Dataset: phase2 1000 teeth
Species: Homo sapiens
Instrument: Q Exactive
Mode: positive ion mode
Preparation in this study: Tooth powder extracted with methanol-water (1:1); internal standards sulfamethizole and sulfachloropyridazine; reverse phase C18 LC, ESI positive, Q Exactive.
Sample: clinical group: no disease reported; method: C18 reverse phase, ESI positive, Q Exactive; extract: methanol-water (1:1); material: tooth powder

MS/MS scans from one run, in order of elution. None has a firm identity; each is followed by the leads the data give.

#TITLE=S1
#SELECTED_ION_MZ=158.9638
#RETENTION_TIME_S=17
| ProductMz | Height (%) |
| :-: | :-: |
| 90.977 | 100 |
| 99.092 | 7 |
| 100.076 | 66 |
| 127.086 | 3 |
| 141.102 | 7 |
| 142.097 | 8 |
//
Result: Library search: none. No confident formula.

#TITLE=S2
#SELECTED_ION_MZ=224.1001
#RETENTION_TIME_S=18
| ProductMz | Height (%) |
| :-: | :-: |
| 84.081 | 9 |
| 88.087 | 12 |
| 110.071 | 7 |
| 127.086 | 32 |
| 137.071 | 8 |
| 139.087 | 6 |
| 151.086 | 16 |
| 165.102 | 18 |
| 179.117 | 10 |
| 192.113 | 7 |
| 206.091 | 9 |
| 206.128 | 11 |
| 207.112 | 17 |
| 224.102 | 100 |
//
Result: Best ion formula, uncertain: C8H15N3NaO3+. Another ion of the same compound would help confirm this. Estimated probability 0.55.
Fragment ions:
- 84.081 C5H10N+
- 88.087 C3H10N3+
- 110.071 C5H8N3+
- 127.086 C6H11N2O+
- 137.071 C7H9N2O+
- 139.087 C7H11N2O+
- 151.086 C8H11N2O+
- 206.091 C8H13N3NaO2+
- 224.102 C8H15N3NaO3+ precursor

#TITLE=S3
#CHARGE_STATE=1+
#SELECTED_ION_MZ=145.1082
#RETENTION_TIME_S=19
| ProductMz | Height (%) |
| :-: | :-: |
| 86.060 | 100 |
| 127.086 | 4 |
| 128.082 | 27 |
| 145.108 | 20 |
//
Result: [M+H]+ of C5H12N4O, probably 4-guanidinobutanamide, NC(=O)CCCN=C(N)N. Estimated probability 0.86.
Candidates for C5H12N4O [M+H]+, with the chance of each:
- 4-guanidinobutanamide, NC(=O)CCCN=C(N)N 86%
- 4-(hydrazinylmethylideneamino)butanamide, NN=CNCCCC(N)=O 4%
- none of these 10%
Fragment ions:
- 86.060 C4H8NO+
- 128.082 C5H10N3O+
- 145.108 C5H13N4O+ precursor
